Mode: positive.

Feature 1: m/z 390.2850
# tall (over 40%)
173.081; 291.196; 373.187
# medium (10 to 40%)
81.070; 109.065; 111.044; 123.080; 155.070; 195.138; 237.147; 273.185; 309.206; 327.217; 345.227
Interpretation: Ion C20H40NO6+, likely [M+NH4]+ of C20H36O6; structure open. It comes off at 6.4 min.
Peaks: m/z 345.227 C18H33O6+; m/z 327.217 C18H31O5+; m/z 309.206 C18H29O4+; m/z 291.196 C18H27O3+; m/z 273.185 C18H25O2+; m/z 195.138 C12H19O2+; m/z 173.081 C8H13O4+; m/z 155.070 C8H11O3+; m/z 123.080 C8H11O+; m/z 111.044 C6H7O2+; m/z 109.065 C7H9O+; m/z 81.070 C6H9+

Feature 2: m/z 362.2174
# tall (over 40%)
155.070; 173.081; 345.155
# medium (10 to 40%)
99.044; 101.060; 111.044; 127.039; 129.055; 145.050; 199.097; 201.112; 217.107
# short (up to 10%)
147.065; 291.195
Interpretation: Best ion formula, uncertain: C17H32NO7+. A better scan would help confirm this. It comes off at 6.5 min.
Peaks: m/z 217.107 C10H17O5+; m/z 201.112 C10H17O4+; m/z 199.097 C10H15O4+; m/z 173.081 C8H13O4+; m/z 155.070 C8H11O3+; m/z 147.065 C6H11O4+; m/z 145.050 C6H9O4+; m/z 127.039 C6H7O3+; m/z 111.044 C6H7O2+; m/z 101.060 C5H9O2+; m/z 99.044 C5H7O2+

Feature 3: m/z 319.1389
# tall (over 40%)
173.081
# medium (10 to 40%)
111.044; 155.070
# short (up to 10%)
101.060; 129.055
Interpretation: Tentatively 6-[2-(5-carboxypentanoyloxy)ethoxy]-6-oxohexanoic acid, O=C(O)CCCCC(=O)OCCOC(=O)CCCCC(=O)O or a related isomer (C14H22O8, [M+H]+). It comes off at 6.5 min.
Peaks: m/z 173.081 C8H13O4+; m/z 155.070 C8H11O3+; m/z 111.044 C6H7O2+; m/z 101.060 C5H9O2+
Structure candidates for C14H22O8 [M+H]+, most likely first: 14% 6-[2-(5-carboxypentanoyloxy)ethoxy]-6-oxohexanoic acid, O=C(O)CCCCC(=O)OCCOC(=O)CCCCC(=O)O; 86% other

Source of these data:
Source given for the study: environmental samples
MS platform: Q Exactive
Preparation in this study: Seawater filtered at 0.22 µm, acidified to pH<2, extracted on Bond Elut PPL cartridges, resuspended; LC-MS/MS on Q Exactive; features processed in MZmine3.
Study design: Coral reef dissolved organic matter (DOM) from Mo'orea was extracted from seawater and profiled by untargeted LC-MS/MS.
Method: Q Exactive LC-MS/MS, PPL extract
Setting: coral reef, Mo'orea
Material: seawater DOM (PPL extract)
Dataset: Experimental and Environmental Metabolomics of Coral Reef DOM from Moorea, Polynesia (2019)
